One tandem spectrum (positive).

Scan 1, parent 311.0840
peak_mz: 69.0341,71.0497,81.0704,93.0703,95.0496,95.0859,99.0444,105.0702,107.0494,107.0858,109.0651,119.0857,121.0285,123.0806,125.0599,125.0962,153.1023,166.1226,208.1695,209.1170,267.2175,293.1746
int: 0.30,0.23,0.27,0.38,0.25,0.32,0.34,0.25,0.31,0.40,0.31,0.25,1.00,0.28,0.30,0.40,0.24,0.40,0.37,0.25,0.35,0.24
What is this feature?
Fragments with one fitting formula: 119.0857 C9H11+, 107.0858 C8H11+, 105.0702 C8H9+, 95.0859 C7H11+, 93.0703 C7H9+, 81.0704 C6H9+, 71.0497 C4H7O+, 69.0341 C4H5O+. Formula: undetermined. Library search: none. Observed at 207 s.

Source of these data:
Source given for the study: chemicals
Mass spectrometer: Q Exactive Plus
Preparation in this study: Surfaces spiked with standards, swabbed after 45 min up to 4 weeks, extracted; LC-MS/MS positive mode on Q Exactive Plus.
Time: 2880 min
Dose: 0.0005 uM
Setting: Metal surface
Material: hydroxybupropion
Project: Swabbing Project Massive Documents data
Keywords: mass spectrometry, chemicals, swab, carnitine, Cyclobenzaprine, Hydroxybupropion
